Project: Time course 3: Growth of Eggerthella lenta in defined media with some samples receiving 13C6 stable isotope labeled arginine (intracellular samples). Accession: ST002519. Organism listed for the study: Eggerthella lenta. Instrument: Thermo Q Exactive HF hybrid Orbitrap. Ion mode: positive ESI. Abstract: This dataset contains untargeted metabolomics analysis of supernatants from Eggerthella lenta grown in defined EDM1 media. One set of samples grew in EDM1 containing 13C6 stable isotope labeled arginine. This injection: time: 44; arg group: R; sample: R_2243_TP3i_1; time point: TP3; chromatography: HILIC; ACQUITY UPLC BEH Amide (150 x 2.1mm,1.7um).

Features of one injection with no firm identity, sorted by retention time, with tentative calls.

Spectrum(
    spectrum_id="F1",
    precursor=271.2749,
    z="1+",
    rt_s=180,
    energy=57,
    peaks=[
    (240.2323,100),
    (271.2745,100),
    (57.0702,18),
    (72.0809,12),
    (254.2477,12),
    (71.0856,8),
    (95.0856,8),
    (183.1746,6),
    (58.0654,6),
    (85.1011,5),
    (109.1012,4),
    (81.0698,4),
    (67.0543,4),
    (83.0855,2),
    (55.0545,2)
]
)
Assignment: Tentatively N-[3-(methylamino)propyl]dodecanamide, CCCCCCCCCCCC(=O)NCCCNC or a related isomer (C16H34N2O, [M+H]+). Estimated probability 0.64.
Structure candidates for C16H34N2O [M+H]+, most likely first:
N-[3-(methylamino)propyl]dodecanamide, CCCCCCCCCCCC(=O)NCCCNC 0.64
not listed 0.36
Peaks:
m/z 57.0702 C4H9+
m/z 58.0654 C3H8N+
m/z 71.0856 C5H11+
m/z 72.0809 C4H10N+
m/z 85.1011 C6H13+
m/z 95.0856 C7H11+
m/z 109.1012 C8H13+
m/z 183.1746 C12H23O+
m/z 240.2323 C15H30NO+
m/z 254.2477 C16H32NO+
m/z 271.2745 precursor

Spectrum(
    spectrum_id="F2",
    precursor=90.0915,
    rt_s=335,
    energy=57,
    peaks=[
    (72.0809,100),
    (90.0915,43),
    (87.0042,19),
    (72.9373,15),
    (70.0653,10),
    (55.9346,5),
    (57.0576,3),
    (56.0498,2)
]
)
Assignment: Ion C4H12NO+, likely [M+H]+ of C4H11NO; structure open. A better scan would help confirm this. Estimated probability 0.76.
Structure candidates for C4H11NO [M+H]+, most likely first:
Dimethylethanolamine, CN(C)CCO 0.34
2-(ethylamino)ethanol, CCNCCO 0.03
not listed 0.63
Peaks:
m/z 72.0809 C4H10N+
m/z 90.0915 precursor

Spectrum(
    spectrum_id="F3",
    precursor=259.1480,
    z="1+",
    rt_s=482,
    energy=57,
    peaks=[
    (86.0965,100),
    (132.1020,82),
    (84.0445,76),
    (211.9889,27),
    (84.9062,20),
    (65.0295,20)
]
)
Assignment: Formula candidates: C12H23N2O2S+, score 0.69. Under C12H23N2O2S+: peaks explained: 132.1020 C6H14NO2+, 86.0965 C5H12N+, 84.0445 C4H6NO+. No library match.

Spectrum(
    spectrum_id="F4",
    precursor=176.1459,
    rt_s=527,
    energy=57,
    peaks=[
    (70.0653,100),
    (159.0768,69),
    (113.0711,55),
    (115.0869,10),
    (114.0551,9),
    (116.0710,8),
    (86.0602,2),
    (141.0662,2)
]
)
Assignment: No confident formula. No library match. The spectrum may be mixed.
